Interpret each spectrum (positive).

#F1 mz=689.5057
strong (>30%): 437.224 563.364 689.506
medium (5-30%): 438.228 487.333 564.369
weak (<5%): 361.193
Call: Tentatively tris[4-(2-methyloctan-2-yl)phenyl] phosphite, CCCCCCC(C)(C)c1ccc(OP(Oc2ccc(C(C)(C)CCCCCC)cc2)Oc2ccc(C(C)(C)CCCCCC)cc2)cc1 (C45H69O3P, [M+H]+). Estimated probability 0.52. Retention time: 63.4 min.
Annotated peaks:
689.506 precursor
563.364 C36H52O3P+
487.333 C30H48O3P+
437.224 C27H34O3P+
Chance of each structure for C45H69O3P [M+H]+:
tris[4-(2-methyloctan-2-yl)phenyl] phosphite, CCCCCCC(C)(C)c1ccc(OP(Oc2ccc(C(C)(C)CCCCCC)cc2)Oc2ccc(C(C)(C)CCCCCC)cc2)cc1 (52%)
tris(4-nonylphenyl) phosphite, CCCCCCCCCc1ccc(OP(Oc2ccc(CCCCCCCCC)cc2)Oc2ccc(CCCCCCCCC)cc2)cc1 (9%)
not listed (39%)

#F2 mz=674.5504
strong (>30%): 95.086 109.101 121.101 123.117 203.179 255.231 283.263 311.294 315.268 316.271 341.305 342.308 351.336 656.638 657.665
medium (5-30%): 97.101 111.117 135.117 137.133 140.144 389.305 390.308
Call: Small ions: 140.144 C9H18N+, 137.133 C10H17+, 135.117 C10H15+, 123.117 C9H15+, 121.101 C9H13+, 111.117 C8H15+, 109.101 C8H13+, 97.101 C7H13+, 95.086 C7H11+. Formula: undetermined. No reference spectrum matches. Retention time: 62.9 min.

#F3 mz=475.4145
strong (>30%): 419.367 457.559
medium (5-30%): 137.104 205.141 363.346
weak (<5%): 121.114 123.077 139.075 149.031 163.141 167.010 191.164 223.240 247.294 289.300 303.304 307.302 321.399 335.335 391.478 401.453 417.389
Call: Tentative composition C31H55O3+. A better scan would help confirm this. Retention time: 61.9 min.

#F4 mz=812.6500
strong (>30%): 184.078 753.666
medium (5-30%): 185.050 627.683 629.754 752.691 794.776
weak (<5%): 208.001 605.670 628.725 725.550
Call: Tentative composition C47H91NO7P+. Much of the strong signal is not assigned to this ion. Retention time: 59.5 min.

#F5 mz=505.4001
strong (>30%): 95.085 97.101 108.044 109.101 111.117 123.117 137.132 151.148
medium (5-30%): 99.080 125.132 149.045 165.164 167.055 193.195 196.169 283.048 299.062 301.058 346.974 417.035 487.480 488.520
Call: Small ions: 165.164 C12H21+, 151.148 C11H19+, 137.132 C10H17+, 125.132 C9H17+, 123.117 C9H15+, 111.117 C8H15+, 109.101 C8H13+, 97.101 C7H13+, 95.085 C7H11+. Formula candidates: C30H53N2O4+ (72% of fragment height). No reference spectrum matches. Retention time: 62.9 min.

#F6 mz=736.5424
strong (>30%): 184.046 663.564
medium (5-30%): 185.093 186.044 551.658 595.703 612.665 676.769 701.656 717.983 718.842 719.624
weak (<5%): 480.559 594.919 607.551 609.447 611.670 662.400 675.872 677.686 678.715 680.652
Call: Formula candidates: C39H80NO7P2+ (44% of fragment height). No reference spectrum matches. Retention time: 59.9 min.

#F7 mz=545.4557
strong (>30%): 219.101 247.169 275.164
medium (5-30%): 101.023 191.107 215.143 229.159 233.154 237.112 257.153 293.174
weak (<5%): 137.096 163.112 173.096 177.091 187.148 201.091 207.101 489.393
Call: Tentative composition C35H61O4+. Estimated probability 0.86. Retention time: 60.4 min.
Annotated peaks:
293.174 C17H25O4+
275.164 C17H23O3+
257.153 C17H21O2+
247.169 C16H23O2+
237.112 C13H17O4+
233.154 C15H21O2+
229.159 C16H21O+
219.101 C13H15O3+
215.143 C15H19O+
191.107 C12H15O2+
187.148 C14H19+
163.112 C11H15O+
101.023 C4H5O3+

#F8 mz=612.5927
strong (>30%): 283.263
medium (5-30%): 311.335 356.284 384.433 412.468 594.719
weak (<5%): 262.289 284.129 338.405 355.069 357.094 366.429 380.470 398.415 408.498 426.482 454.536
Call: Ion C38H78NO4+, likely [M+NH4]+ of C38H74O4; structure open. Estimated probability 0.80. Retention time: 61.9 min.
Annotated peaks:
283.263 C18H35O2+

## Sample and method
Species: Homo sapiens
Acquired on: LTQ Orbitrap Velos
Preparation in this study: MPLEx chloroform/methanol extraction of cells, lipid (organic) phase dried; LC-MS/MS lipidomics in positive mode on a C18 HSS T3 column, LTQ Orbitrap Velos.
Study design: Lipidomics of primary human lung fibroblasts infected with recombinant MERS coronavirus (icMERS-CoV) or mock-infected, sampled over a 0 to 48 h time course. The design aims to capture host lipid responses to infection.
Material: primary lung fibroblasts
Time: 36 h
Method: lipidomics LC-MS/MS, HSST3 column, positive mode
Treatment: mock infection (control)
Study: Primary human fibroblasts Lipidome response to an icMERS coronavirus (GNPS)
